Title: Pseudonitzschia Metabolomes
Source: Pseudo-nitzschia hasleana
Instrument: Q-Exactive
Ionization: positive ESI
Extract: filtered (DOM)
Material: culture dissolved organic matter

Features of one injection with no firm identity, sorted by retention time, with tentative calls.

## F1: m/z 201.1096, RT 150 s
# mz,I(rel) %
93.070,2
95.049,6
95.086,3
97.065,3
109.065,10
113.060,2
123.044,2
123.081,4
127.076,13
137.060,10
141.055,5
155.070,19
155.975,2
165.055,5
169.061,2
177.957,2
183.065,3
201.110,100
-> Composition C8H18NaO4+; not identified further. This ion alone may not settle the call.

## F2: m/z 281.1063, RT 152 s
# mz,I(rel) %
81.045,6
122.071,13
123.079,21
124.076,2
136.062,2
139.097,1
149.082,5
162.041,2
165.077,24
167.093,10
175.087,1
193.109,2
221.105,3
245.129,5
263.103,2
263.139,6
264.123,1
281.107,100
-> Precursor loses HCl to 245.129. Fragments with one fitting formula: 167.093 C7H11N4O+, 149.082 C7H9N4+, 139.097 C6H11N4+, 124.076 C7H10NO+, 122.071 C6H8N3+, 81.045 C4H5N2+. Formula candidates: C12H17N4O2S+ (score 0.14, explains 67%).

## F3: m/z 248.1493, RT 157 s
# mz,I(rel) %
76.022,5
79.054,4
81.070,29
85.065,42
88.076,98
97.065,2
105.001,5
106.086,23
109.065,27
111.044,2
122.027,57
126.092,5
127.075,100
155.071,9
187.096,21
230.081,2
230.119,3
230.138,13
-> C11H22NO5+; most likely C11H21NO5 as [M+H]+. No structure assigned.
Peak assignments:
- 79.054 C6H7+
- 81.070 C6H9+
- 85.065 C5H9O+
- 88.076 C4H10NO+
- 106.086 C4H12NO2+
- 109.065 C7H9O+
- 126.092 C7H12NO+
- 127.075 C7H11O2+
- 155.071 C8H11O3+ loss of C3H11NO2
- 187.096 C9H15O4+ loss of C2H7NO
Structure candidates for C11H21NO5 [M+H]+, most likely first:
- O=C(O)CCCCCC(=O)OCCNCCO (in silico), p=0.19
- 7-[bis(2-hydroxyethyl)amino]-7-oxoheptanoic acid, O=C(O)CCCCCC(=O)N(CCO)CCO, p=0.07
- other, p=0.74

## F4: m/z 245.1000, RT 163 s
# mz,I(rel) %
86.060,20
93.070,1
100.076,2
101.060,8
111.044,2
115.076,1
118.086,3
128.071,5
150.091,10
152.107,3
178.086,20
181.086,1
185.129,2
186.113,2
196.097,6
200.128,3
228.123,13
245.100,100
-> Composition C9H18NaO6+; not identified further. This ion alone may not settle the call.

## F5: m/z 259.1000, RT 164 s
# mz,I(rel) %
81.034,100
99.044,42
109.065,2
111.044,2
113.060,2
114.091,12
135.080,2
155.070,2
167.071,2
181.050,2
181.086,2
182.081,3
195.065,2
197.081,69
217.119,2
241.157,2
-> Fragments with one fitting formula: 99.044 C5H7O2+, 81.034 C5H5O+.

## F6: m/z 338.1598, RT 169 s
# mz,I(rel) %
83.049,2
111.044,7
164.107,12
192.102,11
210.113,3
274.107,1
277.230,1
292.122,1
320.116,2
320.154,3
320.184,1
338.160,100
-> Tentative composition C17H24NO6+.
Peak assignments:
- 83.049 C5H7O+
- 111.044 C6H7O2+
- 164.107 C10H14NO+
- 192.102 C11H14NO2+
- 210.113 C11H16NO3+
- 274.107 C15H16NO4+ loss of C2H8O2
- 338.160 precursor

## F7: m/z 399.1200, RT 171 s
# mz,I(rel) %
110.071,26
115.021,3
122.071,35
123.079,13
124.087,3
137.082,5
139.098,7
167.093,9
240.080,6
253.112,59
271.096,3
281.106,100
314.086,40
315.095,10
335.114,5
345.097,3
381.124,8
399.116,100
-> Fragments with one fitting formula: 139.098 C6H11N4+, 122.071 C6H8N3+, 110.071 C5H8N3+. Possible markers: 110.071 (histidine immonium).

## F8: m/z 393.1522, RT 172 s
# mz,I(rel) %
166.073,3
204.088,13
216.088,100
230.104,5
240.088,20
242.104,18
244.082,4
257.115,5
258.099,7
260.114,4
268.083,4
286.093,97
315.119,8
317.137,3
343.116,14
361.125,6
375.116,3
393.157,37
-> Tentative composition C16H21N6O6+.
Peak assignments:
- 204.088 C9H10N5O+
- 216.088 C10H10N5O+
- 230.104 C11H12N5O+
- 240.088 C12H10N5O+
- 242.104 C12H12N5O+
- 257.115 C12H13N6O+
- 286.093 C13H12N5O3+
- 315.119 C14H15N6O3+ loss of C2H6O3
- 343.116 C15H15N6O4+ loss of CH6O2
- 361.125 C15H17N6O5+ loss of CH4O
Structure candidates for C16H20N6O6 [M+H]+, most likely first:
- COC(=O)NC(C(=O)OC)C(O)Cc1c(C)nc2n(C)c3nc[nH]c3c(=O)n12, p=0.25
- COC(Cc1c(C)nc2n(C)c3nc[nH]c3c(=O)n12)C(NC(=O)CO)C(=O)O (in silico), p=0.03
- other, p=0.72

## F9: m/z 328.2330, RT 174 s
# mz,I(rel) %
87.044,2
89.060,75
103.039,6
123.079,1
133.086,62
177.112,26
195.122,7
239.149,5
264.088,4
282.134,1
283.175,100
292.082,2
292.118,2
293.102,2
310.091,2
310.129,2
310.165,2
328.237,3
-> [M+NH4]+ of C14H30O7; best candidate, uncertain: CCOCCOCCOCCOCCOCCOCCO.
Peak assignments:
- 89.060 C4H9O2+
- 103.039 C4H7O3+
- 133.086 C6H13O3+
- 177.112 C8H17O4+
- 195.122 C8H19O5+
- 239.149 C10H23O6+ loss of C4H11NO
- 283.175 C12H27O7+ loss of C2H7N
- 328.237 precursor
Structure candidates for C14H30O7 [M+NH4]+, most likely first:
- CCOCCOCCOCCOCCOCCOCCO, p=0.62
- other, p=0.38

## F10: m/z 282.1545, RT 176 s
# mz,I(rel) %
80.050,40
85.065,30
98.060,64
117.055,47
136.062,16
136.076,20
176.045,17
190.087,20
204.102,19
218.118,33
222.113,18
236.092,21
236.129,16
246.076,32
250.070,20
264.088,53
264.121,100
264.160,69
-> Fragments with one fitting formula: 136.062 C5H6N5+, 117.055 C5H9O3+, 85.065 C5H9O+, 80.050 C5H6N+. Possible markers: 136.062 (protonated adenine).

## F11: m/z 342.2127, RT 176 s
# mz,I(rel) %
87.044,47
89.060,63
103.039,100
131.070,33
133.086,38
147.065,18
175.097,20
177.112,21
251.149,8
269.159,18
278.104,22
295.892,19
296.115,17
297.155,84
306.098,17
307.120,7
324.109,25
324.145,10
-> [M+NH4]+ of C14H28O8; a weak lead is CCOC(=O)COCCOCCOCCOCCOCCO or something close to it.
Peak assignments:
- 87.044 C4H7O2+
- 89.060 C4H9O2+
- 103.039 C4H7O3+
- 131.070 C6H11O3+
- 133.086 C6H13O3+
- 147.065 C6H11O4+
- 175.097 C8H15O4+
- 177.112 C8H17O4+
- 251.149 C11H23O6+ loss of C3H9NO2
- 269.159 C11H25O7+ loss of C3H7NO
- 297.155 C12H25O8+ loss of C2H7N
Structure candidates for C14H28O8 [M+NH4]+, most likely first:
- CCOC(=O)COCCOCCOCCOCCOCCO, p=0.42
- other, p=0.58

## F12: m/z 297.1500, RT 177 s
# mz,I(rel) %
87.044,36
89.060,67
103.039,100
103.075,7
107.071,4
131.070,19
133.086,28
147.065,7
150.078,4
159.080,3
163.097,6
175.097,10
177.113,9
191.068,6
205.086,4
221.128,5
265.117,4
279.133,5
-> Likely magnesium adduct ion: MgC10H24N3O4Na+.

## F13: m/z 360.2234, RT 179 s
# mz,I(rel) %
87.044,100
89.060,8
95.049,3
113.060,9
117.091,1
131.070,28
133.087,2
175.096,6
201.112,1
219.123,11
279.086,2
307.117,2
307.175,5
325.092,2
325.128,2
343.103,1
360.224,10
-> Tentative composition C14H34NO9+. This ion alone may not settle the call.
Peak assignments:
- 87.044 C4H7O2+
- 89.060 C4H9O2+
- 113.060 C6H9O2+
- 131.070 C6H11O3+
- 175.096 C8H15O4+
- 307.175 C14H27O7+ loss of 2 H2O + NH3
- 360.224 precursor

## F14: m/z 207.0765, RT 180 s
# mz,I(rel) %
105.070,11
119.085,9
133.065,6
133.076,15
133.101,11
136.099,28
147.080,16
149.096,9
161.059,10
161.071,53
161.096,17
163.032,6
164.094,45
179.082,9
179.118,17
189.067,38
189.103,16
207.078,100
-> Precursor loses H2O to 189.067, CO to 179.082, CH2O2 to 161.071, C2H2O3 to 133.076. Fragments with one fitting formula: 133.076 C8H9N2+, 119.085 C9H11+, 105.070 C8H9+.

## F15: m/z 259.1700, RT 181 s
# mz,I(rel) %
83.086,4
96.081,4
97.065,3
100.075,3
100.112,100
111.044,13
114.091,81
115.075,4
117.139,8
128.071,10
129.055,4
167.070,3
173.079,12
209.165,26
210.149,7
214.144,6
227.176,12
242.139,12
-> Fragments with one fitting formula: 117.139 C6H17N2+, 111.044 C6H7O2+, 100.112 C6H14N+.

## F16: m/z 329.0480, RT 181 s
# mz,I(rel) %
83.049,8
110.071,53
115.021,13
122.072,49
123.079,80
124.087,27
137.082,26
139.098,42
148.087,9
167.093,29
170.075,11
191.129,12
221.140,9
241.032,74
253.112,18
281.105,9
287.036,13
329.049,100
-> Composition C11H14NaO10+; not identified further. This ion alone may not settle the call.

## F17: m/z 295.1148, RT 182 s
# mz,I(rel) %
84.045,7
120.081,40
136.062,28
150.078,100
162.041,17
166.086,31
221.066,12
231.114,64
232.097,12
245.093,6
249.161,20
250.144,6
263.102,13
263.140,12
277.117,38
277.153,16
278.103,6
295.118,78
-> Fragments with one fitting formula: 162.041 C6H4N5O+, 150.078 C6H8N5+, 120.081 C8H10N+, 84.045 C4H6NO+. Possible markers: 120.081 (phenylalanine immonium).

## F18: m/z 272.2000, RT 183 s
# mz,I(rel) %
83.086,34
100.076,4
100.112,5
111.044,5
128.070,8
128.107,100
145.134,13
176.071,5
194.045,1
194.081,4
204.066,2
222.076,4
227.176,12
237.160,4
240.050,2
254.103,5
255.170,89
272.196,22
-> Fragments with one fitting formula: 128.107 C7H14NO+, 100.112 C6H14N+, 83.086 C6H11+.

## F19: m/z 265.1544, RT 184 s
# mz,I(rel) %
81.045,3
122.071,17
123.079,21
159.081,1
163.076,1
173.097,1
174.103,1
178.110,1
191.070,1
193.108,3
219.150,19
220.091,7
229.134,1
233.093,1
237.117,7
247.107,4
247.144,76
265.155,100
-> Tentative composition C14H21N2O3+.
Peak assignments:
- 219.150 C13H19N2O+ loss of CH2O2
- 247.144 C14H19N2O2+ loss of H2O
- 265.155 precursor

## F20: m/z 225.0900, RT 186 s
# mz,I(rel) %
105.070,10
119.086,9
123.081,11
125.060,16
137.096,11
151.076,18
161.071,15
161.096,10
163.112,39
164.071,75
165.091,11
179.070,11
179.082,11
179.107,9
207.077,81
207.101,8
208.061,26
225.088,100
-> Tentative composition C10H13N2O4+.
Peak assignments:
- 105.070 C8H9+
- 119.086 C9H11+
- 123.081 C8H11O+
- 125.060 C7H9O2+
- 137.096 C9H13O+ loss of CN2O3
- 151.076 C9H11O2+ loss of CH2N2O2
- 161.071 C9H9N2O+ loss of CH2O2 + H2O
- 164.071 C9H10NO2+ loss of CH3NO2
- 179.082 C9H11N2O2+ loss of CH2O2
- 207.077 C10H11N2O3+ loss of H2O
- 208.061 C10H10NO4+ loss of NH3
- 225.088 precursor

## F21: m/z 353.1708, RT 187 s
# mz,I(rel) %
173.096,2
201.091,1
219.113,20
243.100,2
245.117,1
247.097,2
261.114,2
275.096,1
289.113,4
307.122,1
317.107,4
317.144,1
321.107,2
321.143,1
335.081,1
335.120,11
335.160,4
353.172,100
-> C17H25N2O6+; most likely C17H24N2O6 as [M+H]+. No structure assigned. A better scan would help confirm this.
Peak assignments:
- 173.096 C12H13O+
- 201.091 C13H13O2+
- 219.113 C12H15N2O2+
- 245.117 C15H17O3+
- 247.097 C14H15O4+
- 335.160 C17H23N2O5+ loss of H2O
- 353.172 precursor

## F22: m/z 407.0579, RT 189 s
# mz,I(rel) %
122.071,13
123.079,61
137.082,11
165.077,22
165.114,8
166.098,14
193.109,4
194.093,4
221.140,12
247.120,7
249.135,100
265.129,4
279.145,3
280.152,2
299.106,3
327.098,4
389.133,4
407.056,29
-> Fragments with one fitting formula: 166.098 C8H12N3O+, 165.114 C8H13N4+, 137.082 C6H9N4+, 122.071 C6H8N3+.

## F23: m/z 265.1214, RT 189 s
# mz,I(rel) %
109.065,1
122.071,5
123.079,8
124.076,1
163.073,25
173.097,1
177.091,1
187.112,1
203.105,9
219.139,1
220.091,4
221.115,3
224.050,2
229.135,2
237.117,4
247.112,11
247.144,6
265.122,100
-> Tentative composition C10H21N2O4S+. This spectrum alone may not be enough to confirm it.

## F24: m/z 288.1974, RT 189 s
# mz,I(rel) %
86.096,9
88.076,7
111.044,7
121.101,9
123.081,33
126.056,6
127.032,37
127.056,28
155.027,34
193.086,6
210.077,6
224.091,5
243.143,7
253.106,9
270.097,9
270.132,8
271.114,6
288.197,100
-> Fragments with one fitting formula: 126.056 C6H8NO2+, 123.081 C8H11O+, 121.101 C9H13+, 111.044 C6H7O2+, 88.076 C4H10NO+, 86.096 C5H12N+. Possible markers: 86.096 (leucine or isoleucine immonium).

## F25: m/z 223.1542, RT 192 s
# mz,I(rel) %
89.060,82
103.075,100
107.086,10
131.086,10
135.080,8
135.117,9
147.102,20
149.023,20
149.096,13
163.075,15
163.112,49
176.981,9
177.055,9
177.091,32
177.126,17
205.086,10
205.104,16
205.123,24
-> [M+H]+ of C10H22O5; a weak lead is Tetraglyme, COCCOCCOCCOCCOC or something close to it.
Peak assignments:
- 89.060 C4H9O2+
- 103.075 C5H11O2+
- 107.086 C8H11+
- 135.080 C9H11O+ loss of CH12O4
- 147.102 C7H15O3+ loss of C3H8O2
Structure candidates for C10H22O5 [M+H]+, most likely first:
- Tetraglyme, COCCOCCOCCOCCOC, p=0.19
- other, p=0.81
